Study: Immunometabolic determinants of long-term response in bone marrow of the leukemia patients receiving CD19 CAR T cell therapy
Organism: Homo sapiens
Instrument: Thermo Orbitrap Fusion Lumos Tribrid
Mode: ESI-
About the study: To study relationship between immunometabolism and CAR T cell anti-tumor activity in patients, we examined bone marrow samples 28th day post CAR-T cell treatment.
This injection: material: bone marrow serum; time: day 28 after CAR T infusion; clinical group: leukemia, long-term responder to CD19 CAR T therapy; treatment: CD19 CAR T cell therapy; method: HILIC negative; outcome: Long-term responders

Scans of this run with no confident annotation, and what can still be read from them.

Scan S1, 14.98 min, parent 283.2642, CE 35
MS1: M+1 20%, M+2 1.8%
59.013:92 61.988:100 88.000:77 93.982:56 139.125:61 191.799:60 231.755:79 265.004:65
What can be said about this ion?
Ion formula probably C18H35O2-. Much of the strong signal is not assigned to this ion.

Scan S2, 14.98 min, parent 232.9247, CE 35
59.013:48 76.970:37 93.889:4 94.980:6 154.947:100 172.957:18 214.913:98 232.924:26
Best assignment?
Likely inorganic or metal-containing ion.

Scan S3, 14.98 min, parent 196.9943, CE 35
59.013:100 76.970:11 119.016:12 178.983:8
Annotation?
Tentative formulas, best first: C5H9O4S2-, score 0.65. If right, neutral C5H10O4S2, [M-H]-. Assuming C5H9O4S2-: fragment formulas: 178.983 C5H7O3S2-, 119.016 C4H7O2S-, 76.970 CHO2S-, 59.013 C2H3O2-. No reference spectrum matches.

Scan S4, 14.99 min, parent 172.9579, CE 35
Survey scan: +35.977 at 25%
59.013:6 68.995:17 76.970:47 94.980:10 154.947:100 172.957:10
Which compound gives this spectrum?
Likely inorganic or metal-containing ion.

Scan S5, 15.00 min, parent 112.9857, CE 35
41.003:7 68.995:100[CF3- loss of CO2]
What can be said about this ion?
Tentatively Trifluoroacetic acid, O=C(O)C(F)(F)F or a related isomer (C2HF3O2, [M-H]-). Likely class: Carboxylic acids and derivatives.
Ranked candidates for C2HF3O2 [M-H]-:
  Trifluoroacetic acid, O=C(O)C(F)(F)F: 0.49
  not listed: 0.51

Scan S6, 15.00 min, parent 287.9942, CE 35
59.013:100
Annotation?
Low-mass fragments fit 59.013 C2H3O2-. Tentative formulas, best first: C8H8N3O5P2-, score 0.16. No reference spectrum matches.

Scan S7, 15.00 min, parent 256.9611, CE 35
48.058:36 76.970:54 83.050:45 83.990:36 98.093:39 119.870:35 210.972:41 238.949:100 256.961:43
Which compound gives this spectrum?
Likely inorganic or metal-containing ion. This scan alone may not settle the call.
